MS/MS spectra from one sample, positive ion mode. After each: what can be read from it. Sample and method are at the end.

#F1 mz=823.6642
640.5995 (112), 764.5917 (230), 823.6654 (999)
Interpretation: [M+Na]+ of SM 41:1;O2, C46H93N2O6P. It comes off at 481 s.
Peaks:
  764.5917 C43H84NNaO6P+ (C3H9N lost)
  823.6654 C46H93N2NaO6P+ (precursor)

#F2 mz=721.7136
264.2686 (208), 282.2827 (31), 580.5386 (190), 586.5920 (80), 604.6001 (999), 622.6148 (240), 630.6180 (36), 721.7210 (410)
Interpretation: Formula candidates: C46H93N2O3+, score 0.10. It comes off at 502 s.

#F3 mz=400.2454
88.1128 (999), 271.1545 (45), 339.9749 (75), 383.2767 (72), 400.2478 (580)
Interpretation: Formula candidates: C17H39NO7P+, score 0.26. By mass alone: 88.1128 C5H14N+. It comes off at 527 s.

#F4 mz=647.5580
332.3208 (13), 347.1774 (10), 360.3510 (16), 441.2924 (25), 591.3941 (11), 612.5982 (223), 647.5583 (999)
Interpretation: Tentative composition C39H76NaO5+. It comes off at 530 s.

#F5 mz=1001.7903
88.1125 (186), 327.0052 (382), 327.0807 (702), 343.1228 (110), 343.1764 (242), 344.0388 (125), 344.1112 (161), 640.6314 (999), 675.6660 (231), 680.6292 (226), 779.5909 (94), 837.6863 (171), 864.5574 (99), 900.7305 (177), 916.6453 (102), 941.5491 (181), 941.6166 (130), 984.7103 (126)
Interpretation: By mass alone: 88.1125 C5H14N+. It comes off at 552 s.

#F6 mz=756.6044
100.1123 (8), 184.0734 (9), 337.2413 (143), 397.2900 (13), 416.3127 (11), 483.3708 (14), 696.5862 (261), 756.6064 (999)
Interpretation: Formula candidates: C43H82NO9+, score 0.11. Mass differences fit C2H4O2 to 696.5862. It comes off at 556 s.

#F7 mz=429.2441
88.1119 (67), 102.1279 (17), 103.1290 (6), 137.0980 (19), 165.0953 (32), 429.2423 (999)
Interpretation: By mass alone: 102.1279 C6H16N+, 88.1119 C5H14N+. It comes off at 489 s.

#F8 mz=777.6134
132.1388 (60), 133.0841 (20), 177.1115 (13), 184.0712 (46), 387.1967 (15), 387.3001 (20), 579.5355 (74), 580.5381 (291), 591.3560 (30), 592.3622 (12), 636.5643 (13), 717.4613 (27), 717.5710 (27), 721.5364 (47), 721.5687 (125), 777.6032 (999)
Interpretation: Tentatively the lipid PC O-34:2;O (C42H82NO8P, [M+NH4]+). It comes off at 484 s.
Peaks:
  132.1388 C7H18NO+

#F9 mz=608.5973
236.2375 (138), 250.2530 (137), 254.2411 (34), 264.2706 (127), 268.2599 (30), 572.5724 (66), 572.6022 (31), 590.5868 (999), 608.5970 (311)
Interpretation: Tentatively the lipid Cer 39:1;O2 (C39H77NO3, [M+H]+). It comes off at 494 s.
Peaks:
  236.2375 C16H30N+
  250.2530 C17H32N+
  264.2706 C18H34N+
  590.5868 C39H76NO2+ (H2O lost)
  608.5970 C39H78NO3+ (precursor)

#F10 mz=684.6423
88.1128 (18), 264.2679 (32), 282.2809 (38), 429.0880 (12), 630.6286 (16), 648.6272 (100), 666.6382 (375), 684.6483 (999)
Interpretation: Tentatively the lipid Cer 42:0;O4 (C42H85NO5, [M+H]+). It comes off at 502 s.
Peaks:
  88.1128 C5H14N+
  264.2679 C18H34N+
  282.2809 C18H36NO+
  648.6272 C42H82NO3+ (2 H2O lost)
  666.6382 C42H84NO4+ (H2O lost)
  684.6483 C42H86NO5+ (precursor)

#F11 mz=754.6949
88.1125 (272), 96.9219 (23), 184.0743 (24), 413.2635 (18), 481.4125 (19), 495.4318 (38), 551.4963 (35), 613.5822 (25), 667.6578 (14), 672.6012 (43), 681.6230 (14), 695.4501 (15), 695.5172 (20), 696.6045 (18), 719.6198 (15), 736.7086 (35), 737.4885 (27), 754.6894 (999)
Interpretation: Formula candidates: C46H92NO6+, score 0.45. By mass alone: 88.1125 C5H14N+. It comes off at 548 s.

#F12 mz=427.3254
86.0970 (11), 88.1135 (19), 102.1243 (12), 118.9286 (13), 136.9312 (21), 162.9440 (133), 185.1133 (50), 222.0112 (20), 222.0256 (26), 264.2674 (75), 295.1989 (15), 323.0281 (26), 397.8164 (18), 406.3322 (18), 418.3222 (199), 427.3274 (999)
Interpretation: By mass alone: 88.1135 C5H14N+, 86.0970 C5H12N+. It comes off at 496 s.

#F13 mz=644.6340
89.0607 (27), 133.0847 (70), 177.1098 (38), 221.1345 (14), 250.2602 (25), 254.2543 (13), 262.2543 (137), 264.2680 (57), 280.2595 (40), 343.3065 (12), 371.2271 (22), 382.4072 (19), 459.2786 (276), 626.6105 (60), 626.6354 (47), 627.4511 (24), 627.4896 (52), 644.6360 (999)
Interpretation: Ion formula C43H82NO2+; adduct and structure open. Another ion of the same compound would help confirm this. It comes off at 522 s.

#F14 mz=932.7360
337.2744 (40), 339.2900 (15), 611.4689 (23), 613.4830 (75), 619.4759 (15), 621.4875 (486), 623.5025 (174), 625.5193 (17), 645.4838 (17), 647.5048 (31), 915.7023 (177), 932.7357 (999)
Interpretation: Tentative composition C59H98NO7+. It comes off at 559 s.
Peaks:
  337.2744 C21H37O3+
  611.4689 C39H63O5+
  613.4830 C39H65O5+
  621.4875 C41H65O4+
  623.5025 C41H67O4+
  647.5048 C43H67O4+
  915.7023 C59H95O7+ (NH3 lost)
  932.7357 C59H98NO7+ (precursor)

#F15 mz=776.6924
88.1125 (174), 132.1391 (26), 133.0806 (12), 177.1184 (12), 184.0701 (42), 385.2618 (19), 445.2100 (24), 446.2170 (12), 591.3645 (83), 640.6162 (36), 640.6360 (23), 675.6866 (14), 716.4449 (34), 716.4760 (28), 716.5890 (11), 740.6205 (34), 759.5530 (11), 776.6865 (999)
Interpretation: By mass alone: 132.1391 C7H18NO+, 88.1125 C5H14N+. It comes off at 548 s.

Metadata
Sample origin: Rattus norvegicus
Study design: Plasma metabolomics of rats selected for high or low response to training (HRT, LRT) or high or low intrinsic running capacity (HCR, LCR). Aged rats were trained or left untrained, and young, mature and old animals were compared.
This injection: sex: Male; material: plasma; strain: low capacity runner (LCR); method: RP LC-QTOF; treatment: untrained control; time: 4 week of age
Data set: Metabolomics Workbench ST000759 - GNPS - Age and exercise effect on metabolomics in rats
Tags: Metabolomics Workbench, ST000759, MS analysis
